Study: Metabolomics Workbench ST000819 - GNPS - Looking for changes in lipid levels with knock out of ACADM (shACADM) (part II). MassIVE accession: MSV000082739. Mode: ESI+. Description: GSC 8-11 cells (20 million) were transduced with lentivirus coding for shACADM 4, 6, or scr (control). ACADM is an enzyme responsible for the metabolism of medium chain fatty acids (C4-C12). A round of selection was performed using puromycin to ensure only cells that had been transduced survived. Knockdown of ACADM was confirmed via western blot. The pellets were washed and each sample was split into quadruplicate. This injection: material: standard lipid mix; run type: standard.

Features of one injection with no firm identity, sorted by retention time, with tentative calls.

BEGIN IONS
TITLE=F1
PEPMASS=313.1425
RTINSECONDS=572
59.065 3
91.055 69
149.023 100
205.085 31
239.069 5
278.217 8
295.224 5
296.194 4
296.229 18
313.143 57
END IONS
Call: Best ion formula, uncertain: C19H21O4+. This spectrum alone may not be enough to confirm it. Confidence 0.54.
Peaks: 313.143 = C19H21O4+ precursor | 239.069 = C15H11O3+ loss of C4H10O | 205.085 = C12H13O3+ | 149.023 = C8H5O3+ | 91.055 = C7H7+
Possible structures for C19H20O4 [M+H]+ (probability): Benzyl butyl phthalate, CCCCOC(=O)c1ccccc1C(=O)OCc1ccccc1, p=40% | not listed, p=60%

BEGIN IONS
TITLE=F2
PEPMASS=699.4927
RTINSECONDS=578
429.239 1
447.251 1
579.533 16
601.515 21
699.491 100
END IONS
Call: Likely formula C37H73O8P ([M+Na]+, ion C37H73NaO8P+). Confidence 0.80.
Peaks: 699.491 = C37H73NaO8P+ precursor | 601.515 = C37H70NaO4+ loss of H3PO4 | 579.533 = C35H72NaO4+ | 447.251 = C22H40O7P+

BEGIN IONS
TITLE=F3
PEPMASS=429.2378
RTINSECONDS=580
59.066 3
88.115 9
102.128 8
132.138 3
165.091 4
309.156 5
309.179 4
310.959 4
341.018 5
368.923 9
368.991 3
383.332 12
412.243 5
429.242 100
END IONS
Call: Small ions: 132.138 C7H18NO+, 102.128 C6H16N+. No confident formula. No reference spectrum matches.

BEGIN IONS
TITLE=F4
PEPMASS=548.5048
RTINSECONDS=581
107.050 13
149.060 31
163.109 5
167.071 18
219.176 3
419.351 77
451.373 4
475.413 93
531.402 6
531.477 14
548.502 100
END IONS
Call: [M+NH4]+ of C35H62O3; probably Irganox 1076, CCCCCCCCCCCCCCCCCCOC(=O)CCc1cc(C(C)(C)C)c(O)c(C(C)(C)C)c1 or a near isomer. Confidence 0.87.
Peaks: 548.502 = C35H66NO3+ precursor | 531.477 = C35H63O3+ loss of NH3 | 475.413 = C31H55O3+ loss of C4H11N | 419.351 = C27H47O3+ | 167.071 = C9H11O3+ | 149.060 = C9H9O2+ | 107.050 = C7H7O+
Possible structures for C35H62O3 [M+NH4]+ (probability): Irganox 1076, CCCCCCCCCCCCCCCCCCOC(=O)CCc1cc(C(C)(C)C)c(O)c(C(C)(C)C)c1, p=39% | octadecyl 3-(2,3-ditert-butyl-4-hydroxyphenyl)propanoate, CCCCCCCCCCCCCCCCCCOC(=O)CCc1ccc(O)c(C(C)(C)C)c1C(C)(C)C, p=3% | not listed, p=58%

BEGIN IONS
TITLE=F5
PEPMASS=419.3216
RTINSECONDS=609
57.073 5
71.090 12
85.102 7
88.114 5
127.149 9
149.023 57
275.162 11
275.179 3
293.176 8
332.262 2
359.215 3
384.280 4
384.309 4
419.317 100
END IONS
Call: Small ions: 127.149 C9H19+, 85.102 C6H13+. No confident formula. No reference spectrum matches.

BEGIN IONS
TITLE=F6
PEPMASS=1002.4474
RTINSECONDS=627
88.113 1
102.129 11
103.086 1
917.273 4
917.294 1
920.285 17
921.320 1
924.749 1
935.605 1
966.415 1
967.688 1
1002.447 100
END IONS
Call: Small ions: 103.086 C4H11N2O+, 88.113 C5H14N+. No confident formula. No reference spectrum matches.

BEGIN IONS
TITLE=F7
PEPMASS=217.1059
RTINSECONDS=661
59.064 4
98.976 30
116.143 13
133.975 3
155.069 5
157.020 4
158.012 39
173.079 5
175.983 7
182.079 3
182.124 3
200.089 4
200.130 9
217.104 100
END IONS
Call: No confident formula. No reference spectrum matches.

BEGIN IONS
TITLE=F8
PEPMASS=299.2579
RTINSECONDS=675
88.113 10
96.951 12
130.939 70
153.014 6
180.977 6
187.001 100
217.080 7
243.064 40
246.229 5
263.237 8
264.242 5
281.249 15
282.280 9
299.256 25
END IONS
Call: Best ion formula, uncertain: C18H35O3+. This spectrum alone may not be enough to confirm it. Much of the strong signal is not assigned to this ion.

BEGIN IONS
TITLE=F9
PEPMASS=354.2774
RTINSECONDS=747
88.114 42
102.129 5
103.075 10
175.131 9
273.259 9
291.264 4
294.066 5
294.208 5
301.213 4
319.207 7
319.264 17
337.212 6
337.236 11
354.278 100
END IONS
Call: Small ions: 103.075 C5H11O2+. No confident formula. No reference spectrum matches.

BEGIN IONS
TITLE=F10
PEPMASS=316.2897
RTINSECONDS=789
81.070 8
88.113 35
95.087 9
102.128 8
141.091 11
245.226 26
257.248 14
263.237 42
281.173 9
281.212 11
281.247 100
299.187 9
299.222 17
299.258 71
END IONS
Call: Small ions: 102.128 C6H16N+, 81.070 C6H9+. No confident formula. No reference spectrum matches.

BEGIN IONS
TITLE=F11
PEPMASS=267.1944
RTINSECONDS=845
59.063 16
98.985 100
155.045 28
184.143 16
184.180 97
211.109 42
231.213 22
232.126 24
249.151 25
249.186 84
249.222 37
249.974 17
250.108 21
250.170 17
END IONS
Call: No confident formula. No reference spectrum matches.

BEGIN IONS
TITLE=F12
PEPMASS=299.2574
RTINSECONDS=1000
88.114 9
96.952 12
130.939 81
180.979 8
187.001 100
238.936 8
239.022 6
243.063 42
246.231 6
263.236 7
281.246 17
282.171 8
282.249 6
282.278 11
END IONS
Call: Best ion formula, uncertain: C18H35O3+. This spectrum alone may not be enough to confirm it. Much of the strong signal is not assigned to this ion.

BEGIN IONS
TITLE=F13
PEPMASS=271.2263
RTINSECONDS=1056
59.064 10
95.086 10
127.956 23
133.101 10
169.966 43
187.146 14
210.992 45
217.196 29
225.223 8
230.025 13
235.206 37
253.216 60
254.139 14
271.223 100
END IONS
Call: Mass differences fit H2O to 253.216, 2 H2O to 235.206, 3 H2O to 217.196. Small ions: 95.086 C7H11+. No confident formula. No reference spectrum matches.

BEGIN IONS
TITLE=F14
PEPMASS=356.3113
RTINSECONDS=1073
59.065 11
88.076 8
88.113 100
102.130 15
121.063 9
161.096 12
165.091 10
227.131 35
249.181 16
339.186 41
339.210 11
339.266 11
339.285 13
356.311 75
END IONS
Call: Mass differences fit NH3 to 339.285. Small ions: 88.113 C5H14N+, 88.076 C4H10NO+. No confident formula. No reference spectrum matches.

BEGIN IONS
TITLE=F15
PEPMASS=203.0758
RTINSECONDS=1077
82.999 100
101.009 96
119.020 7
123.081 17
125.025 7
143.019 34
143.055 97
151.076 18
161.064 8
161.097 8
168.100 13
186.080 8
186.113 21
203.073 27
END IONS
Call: Mass differences fit C2H4O2 to 143.055. No confident formula. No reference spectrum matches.

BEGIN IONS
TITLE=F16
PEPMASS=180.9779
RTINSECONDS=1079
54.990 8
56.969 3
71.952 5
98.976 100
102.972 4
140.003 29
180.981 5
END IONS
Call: Reads as inorganic or metal-containing ion. Confidence 0.80.

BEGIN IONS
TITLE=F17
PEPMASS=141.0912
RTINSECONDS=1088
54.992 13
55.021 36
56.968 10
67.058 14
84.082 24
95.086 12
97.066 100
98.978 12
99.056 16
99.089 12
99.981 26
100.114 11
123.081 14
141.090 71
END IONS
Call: Mass differences fit H2O to 123.081, CH2O2 to 95.086. Small ions: 123.081 C8H11O+. No confident formula. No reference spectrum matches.

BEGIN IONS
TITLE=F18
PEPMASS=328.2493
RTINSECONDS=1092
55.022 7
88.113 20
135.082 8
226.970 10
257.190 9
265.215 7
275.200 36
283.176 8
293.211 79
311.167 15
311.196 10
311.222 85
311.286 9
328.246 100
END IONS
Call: Best ion formula, uncertain: C18H34NO4+. Confidence 0.79.
Peaks: 328.246 = C18H34NO4+ precursor | 311.222 = C18H31O4+ loss of NH3 | 293.211 = C18H29O3+ loss of H2O + NH3 | 275.200 = C18H27O2+ loss of 2 H2O + NH3 | 265.215 = C17H29O2+ loss of CH5NO2 | 257.190 = C18H25O+ loss of H9NO3

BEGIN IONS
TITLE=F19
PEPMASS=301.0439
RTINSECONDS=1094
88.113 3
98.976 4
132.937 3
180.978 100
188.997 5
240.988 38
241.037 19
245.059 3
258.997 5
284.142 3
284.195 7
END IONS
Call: Reads as inorganic or metal-containing ion. Confidence 0.80.

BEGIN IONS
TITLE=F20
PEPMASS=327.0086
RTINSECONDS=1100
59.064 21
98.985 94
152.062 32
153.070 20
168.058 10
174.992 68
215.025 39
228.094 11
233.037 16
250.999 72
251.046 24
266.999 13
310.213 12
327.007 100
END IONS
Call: No confident formula. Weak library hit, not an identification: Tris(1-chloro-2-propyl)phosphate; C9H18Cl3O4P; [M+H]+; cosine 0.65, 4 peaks.

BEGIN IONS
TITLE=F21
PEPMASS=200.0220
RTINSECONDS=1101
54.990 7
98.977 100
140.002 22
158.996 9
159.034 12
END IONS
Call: Likely calcium adduct ion: CaC6H10NO4+. Confidence 0.80.

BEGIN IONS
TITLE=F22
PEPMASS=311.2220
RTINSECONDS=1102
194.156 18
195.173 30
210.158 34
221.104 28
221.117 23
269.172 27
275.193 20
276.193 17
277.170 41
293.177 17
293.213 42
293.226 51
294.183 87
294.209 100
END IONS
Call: Best ion formula, uncertain: C18H31O4+. This spectrum alone may not be enough to confirm it.

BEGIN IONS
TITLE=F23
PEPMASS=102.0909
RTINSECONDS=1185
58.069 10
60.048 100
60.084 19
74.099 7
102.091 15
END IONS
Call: Best ion formula, uncertain: C5H12NO+.
